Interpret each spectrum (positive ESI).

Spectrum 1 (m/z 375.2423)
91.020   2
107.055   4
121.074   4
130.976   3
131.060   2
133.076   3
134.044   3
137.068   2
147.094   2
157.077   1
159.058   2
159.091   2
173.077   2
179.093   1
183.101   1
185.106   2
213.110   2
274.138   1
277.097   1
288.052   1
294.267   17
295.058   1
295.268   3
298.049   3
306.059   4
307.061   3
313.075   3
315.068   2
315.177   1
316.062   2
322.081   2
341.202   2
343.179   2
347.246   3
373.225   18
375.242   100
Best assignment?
Neutral losses: CO to 347.246. Small ions: 133.076 C8H9N2+, 131.060 C8H7N2+. Eluted at 5.9 min.

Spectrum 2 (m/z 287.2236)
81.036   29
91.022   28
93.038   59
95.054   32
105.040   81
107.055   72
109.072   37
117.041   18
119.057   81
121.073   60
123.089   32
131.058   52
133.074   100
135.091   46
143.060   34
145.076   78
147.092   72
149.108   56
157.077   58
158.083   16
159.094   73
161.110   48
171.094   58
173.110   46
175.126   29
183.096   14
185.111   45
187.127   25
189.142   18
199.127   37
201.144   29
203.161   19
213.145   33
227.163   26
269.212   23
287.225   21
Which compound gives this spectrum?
Neutral losses: H2O to 269.212. Small ions: 149.108 C9H13N2+, 143.060 C9H7N2+. Eluted at 5.7 min.

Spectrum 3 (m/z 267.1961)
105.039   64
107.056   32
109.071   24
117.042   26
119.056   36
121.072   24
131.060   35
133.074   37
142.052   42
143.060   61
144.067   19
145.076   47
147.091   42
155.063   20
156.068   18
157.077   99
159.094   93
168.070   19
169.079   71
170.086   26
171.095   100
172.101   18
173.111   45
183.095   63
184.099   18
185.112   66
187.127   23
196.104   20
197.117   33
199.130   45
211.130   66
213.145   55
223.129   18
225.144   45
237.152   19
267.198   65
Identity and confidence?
No confident match or formula. Eluted at 5.6 min.

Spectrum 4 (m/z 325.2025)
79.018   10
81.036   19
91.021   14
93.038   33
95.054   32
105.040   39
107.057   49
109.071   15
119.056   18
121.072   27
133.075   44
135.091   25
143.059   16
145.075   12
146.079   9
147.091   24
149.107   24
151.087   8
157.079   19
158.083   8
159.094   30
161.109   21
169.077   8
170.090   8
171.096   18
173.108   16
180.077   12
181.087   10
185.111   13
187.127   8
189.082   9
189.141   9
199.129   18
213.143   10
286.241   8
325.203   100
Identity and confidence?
Small ions: 151.087 C8H11N2O+, 149.107 C9H13N2+, 79.018 C5H3O+. Eluted at 5.7 min.

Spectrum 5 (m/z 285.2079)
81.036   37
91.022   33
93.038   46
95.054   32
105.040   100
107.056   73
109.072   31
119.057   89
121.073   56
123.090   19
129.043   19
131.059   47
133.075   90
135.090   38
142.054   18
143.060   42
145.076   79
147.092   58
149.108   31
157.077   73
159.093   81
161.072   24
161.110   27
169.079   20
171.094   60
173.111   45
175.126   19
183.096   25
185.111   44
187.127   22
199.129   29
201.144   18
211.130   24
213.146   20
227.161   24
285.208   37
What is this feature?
Small ions: 143.060 C9H7N2+. Eluted at 5.7 min.

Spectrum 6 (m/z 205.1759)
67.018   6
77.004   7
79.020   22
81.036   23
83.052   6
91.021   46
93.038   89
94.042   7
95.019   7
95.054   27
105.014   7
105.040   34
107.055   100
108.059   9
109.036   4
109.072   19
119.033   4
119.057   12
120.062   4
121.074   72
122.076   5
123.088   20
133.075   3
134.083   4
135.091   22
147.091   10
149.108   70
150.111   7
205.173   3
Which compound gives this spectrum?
Unassigned. Eluted at 5.9 min.

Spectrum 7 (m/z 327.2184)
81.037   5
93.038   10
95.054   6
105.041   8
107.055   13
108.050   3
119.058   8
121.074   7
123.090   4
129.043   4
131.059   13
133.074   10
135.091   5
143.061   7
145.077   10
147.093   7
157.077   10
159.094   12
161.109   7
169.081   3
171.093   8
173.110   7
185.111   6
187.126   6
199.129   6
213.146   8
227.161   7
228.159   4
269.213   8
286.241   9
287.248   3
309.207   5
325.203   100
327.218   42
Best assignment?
Ion formula probably C19H27N4O+. This scan alone may not settle the call. Eluted at 5.5 min.

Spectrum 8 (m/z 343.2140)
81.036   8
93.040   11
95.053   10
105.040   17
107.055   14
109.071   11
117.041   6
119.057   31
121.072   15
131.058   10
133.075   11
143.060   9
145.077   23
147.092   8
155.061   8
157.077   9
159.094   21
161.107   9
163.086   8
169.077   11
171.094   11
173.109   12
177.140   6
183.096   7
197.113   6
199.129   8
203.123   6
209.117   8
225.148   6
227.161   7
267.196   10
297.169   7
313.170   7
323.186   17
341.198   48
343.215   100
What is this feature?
Small ions: 161.107 C10H13N2+, 155.061 C10H7N2+. Eluted at 5.5 min.

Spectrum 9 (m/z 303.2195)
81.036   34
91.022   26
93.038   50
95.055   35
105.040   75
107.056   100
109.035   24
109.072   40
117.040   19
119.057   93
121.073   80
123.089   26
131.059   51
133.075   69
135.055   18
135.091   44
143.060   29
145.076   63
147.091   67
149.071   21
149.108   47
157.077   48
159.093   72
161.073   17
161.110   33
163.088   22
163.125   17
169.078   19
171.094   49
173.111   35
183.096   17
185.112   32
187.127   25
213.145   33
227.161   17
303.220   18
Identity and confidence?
Small ions: 149.108 C9H13N2+, 143.060 C9H7N2+. Eluted at 5.5 min.

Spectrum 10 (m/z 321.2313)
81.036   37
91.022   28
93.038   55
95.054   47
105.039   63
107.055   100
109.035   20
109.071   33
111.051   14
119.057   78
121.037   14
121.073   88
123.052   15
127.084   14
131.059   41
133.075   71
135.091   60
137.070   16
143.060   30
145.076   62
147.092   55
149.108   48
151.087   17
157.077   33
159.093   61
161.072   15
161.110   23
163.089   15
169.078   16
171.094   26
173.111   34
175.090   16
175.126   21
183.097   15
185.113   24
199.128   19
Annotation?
Small ions: 149.108 C9H13N2+, 143.060 C9H7N2+. Eluted at 5.7 min.

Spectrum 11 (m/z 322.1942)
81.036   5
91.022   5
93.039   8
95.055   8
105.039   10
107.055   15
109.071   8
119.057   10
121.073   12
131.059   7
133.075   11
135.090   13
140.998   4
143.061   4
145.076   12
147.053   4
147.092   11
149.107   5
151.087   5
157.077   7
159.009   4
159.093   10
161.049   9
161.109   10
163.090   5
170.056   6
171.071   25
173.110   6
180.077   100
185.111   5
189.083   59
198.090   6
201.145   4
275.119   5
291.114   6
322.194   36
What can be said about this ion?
Small ions: 149.107 C9H13N2+. Eluted at 5.6 min.

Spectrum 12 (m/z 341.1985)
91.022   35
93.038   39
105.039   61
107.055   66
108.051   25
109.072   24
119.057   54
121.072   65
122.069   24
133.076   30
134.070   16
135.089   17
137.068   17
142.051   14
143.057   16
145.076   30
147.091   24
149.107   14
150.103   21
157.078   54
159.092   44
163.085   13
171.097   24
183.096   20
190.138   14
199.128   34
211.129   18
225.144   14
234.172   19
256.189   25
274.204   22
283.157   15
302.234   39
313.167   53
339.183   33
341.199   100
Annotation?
Neutral losses: C2H4 to 313.167. Small ions: 149.107 C9H13N2+, 133.076 C8H9N2+. Eluted at 5.9 min.

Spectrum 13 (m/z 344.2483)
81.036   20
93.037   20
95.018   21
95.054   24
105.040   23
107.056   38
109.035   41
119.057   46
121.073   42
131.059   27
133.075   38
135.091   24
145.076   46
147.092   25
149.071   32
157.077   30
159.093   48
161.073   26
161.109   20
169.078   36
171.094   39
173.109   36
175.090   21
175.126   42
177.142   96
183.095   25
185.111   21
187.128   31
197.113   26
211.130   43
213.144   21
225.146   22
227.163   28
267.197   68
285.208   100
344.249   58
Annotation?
Unassigned. Eluted at 5.6 min.

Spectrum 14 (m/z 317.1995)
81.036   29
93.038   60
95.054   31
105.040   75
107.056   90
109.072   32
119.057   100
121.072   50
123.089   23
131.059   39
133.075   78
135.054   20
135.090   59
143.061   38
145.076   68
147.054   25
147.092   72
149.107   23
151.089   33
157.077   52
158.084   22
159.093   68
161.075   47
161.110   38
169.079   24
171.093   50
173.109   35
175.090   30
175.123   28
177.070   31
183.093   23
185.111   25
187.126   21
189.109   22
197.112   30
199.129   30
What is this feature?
Small ions: 149.107 C9H13N2+, 143.061 C9H7N2+. Eluted at 5.9 min.

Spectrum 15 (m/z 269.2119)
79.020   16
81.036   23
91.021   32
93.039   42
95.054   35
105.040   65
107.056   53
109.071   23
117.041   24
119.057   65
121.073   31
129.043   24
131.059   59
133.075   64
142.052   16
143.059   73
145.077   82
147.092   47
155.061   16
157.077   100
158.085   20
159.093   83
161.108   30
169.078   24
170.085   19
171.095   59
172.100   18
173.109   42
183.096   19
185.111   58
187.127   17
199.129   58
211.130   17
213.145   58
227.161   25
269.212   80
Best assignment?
No confident match or formula. Eluted at 5.9 min.

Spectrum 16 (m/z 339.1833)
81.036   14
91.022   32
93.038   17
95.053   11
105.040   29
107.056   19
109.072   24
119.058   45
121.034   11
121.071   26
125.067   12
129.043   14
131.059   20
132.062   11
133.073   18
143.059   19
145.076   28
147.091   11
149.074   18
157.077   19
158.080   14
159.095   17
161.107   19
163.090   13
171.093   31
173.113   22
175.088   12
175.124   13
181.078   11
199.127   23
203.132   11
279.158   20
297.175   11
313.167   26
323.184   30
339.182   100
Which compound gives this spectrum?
Small ions: 161.107 C10H13N2+. Eluted at 5.5 min.

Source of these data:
Organism or sample type: Sarcophyton trocheliophorum
Mass spectrometer: maXis
This injection: material: soft coral crude extract; setting: KB Channel; method: C18 reverse phase, ESI positive, maXis; extract: dichloromethane-methanol (1:1); latitude and longitude as deposited: 7.31 N, 134.52 E
Project: Sarcophyton coral samples from Palau
Repository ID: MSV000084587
